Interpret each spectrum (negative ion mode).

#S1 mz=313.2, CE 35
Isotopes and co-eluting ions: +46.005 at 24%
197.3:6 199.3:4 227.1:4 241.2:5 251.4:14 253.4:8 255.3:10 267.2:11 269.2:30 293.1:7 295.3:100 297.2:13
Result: Tentative composition C18H33O4-. The call may need more than this one scan. Elutes at 79.6 min.

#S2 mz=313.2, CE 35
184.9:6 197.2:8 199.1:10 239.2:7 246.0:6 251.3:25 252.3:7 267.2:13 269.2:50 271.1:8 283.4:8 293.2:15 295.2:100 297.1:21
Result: Tentative composition C18H33O4-. The call may need more than this one scan. Elutes at 77.4 min.

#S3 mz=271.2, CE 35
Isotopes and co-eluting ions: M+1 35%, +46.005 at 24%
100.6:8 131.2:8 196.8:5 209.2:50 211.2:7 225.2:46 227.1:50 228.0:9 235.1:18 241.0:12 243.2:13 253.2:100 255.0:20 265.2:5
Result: Tentative composition C16H31O3-. The call may need more than this one scan. Elutes at 75.7 min.

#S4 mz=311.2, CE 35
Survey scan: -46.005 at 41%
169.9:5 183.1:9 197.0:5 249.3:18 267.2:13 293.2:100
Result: Tentative composition C18H31O4-. The call may need more than this one scan. Elutes at 75.4 min.

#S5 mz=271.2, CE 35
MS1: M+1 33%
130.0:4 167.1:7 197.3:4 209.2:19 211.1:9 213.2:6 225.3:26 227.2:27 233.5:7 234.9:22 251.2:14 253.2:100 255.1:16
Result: Tentative composition C16H31O3-. The call may need more than this one scan. Elutes at 79.2 min.

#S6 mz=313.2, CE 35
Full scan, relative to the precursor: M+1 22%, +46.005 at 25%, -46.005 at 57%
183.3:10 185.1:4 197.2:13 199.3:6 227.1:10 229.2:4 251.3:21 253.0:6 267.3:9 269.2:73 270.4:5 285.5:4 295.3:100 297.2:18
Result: Tentative composition C18H33O4-. The call may need more than this one scan. Elutes at 83.4 min.

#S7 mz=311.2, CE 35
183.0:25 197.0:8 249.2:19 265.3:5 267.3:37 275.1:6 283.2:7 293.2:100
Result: Tentative composition C18H31O4-. The call may need more than this one scan. Elutes at 80.7 min.

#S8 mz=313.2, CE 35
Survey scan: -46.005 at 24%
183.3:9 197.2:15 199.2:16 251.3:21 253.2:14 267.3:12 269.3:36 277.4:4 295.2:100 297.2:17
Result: Tentative composition C18H33O4-. The call may need more than this one scan. Elutes at 84.8 min.

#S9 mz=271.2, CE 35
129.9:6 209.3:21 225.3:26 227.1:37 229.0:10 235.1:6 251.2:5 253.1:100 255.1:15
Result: Tentative composition C16H31O3-. The call may need more than this one scan. Elutes at 80.0 min.

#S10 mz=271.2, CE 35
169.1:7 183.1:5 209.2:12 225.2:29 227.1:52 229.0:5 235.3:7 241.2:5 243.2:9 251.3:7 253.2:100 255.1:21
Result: Tentative composition C16H31O3-. The call may need more than this one scan. Elutes at 82.2 min.

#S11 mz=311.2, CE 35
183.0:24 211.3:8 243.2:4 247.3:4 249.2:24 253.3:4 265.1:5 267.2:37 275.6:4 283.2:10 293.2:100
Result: Tentative composition C18H31O4-. The call may need more than this one scan. Elutes at 76.4 min.

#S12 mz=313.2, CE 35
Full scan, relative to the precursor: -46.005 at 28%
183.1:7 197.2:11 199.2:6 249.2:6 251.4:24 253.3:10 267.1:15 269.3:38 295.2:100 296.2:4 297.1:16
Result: Tentative composition C18H33O4-. The call may need more than this one scan. Elutes at 83.0 min.

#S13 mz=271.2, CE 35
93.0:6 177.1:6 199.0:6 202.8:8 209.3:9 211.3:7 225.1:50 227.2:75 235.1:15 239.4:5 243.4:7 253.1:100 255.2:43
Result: Tentative composition C16H31O3-. The call may need more than this one scan. Elutes at 82.7 min.

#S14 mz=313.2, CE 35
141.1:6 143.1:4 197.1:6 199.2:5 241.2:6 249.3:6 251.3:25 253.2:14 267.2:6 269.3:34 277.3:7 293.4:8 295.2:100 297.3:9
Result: Tentative composition C18H33O4-. The call may need more than this one scan. Elutes at 76.0 min.

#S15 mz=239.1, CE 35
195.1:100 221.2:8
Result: Tentative composition C13H19O4-. The call may need more than this one scan. Elutes at 77.4 min.

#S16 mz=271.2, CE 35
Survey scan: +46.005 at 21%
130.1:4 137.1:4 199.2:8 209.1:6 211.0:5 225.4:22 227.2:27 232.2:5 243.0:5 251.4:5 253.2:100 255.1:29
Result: Tentative composition C16H31O3-. The call may need more than this one scan. Elutes at 83.3 min.

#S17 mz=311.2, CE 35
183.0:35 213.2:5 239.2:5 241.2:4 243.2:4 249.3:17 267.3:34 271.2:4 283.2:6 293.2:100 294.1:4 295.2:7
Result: Tentative composition C18H31O4-. The call may need more than this one scan. Elutes at 78.8 min.

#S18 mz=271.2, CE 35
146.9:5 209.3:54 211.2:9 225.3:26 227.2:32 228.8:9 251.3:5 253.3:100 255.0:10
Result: Tentative composition C16H31O3-. The call may need more than this one scan. Elutes at 77.8 min.

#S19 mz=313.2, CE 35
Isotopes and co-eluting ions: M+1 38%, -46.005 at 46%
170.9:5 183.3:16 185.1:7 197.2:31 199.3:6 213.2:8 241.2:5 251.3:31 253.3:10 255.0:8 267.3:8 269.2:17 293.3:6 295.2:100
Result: Tentative composition C18H33O4-. The call may need more than this one scan. Elutes at 84.4 min.

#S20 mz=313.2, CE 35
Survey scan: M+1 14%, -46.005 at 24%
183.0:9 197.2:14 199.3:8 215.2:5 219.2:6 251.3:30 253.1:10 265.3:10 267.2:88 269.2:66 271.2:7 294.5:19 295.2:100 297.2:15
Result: Tentative composition C18H33O4-. The call may need more than this one scan. Elutes at 81.4 min.

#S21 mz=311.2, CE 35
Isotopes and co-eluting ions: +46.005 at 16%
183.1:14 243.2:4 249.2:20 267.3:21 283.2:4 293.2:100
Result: Tentative composition C18H31O4-. The call may need more than this one scan. Elutes at 85.0 min.

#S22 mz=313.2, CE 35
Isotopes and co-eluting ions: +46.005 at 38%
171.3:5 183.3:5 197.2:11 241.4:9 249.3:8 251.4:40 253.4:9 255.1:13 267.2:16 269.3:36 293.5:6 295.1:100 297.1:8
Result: Tentative composition C18H33O4-. The call may need more than this one scan. Elutes at 80.4 min.

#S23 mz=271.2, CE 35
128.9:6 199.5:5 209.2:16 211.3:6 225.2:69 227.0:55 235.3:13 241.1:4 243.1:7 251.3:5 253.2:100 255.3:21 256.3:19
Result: Tentative composition C16H31O3-. The call may need more than this one scan. Elutes at 78.6 min.

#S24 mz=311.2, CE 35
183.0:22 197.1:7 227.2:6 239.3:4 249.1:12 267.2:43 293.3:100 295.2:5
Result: Tentative composition C18H31O4-. The call may need more than this one scan. Elutes at 82.0 min.

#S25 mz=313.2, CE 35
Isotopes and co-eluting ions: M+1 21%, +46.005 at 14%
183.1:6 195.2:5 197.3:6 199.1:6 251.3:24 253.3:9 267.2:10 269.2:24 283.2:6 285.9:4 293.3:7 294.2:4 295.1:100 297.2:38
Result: Tentative composition C18H33O4-. The call may need more than this one scan. Elutes at 82.5 min.

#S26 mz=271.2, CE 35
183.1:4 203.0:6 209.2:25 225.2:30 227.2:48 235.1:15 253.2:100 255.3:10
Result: Tentative composition C16H31O3-. The call may need more than this one scan. Elutes at 76.5 min.

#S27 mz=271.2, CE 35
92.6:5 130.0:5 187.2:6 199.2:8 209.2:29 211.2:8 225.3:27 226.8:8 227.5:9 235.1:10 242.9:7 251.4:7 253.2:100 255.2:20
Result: Tentative composition C16H31O3-. The call may need more than this one scan. Elutes at 81.2 min.

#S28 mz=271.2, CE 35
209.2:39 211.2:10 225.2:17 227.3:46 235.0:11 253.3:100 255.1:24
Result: Tentative composition C16H31O3-. The call may need more than this one scan. Elutes at 80.7 min.

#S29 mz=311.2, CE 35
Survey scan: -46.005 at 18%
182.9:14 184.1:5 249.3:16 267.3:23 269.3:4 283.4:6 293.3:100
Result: Tentative composition C18H31O4-. The call may need more than this one scan. Elutes at 81.4 min.

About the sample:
Mass spectrometer: LTQ-FT (Thermo Fisher Scientific)
Sample: a blank or control run
Dataset: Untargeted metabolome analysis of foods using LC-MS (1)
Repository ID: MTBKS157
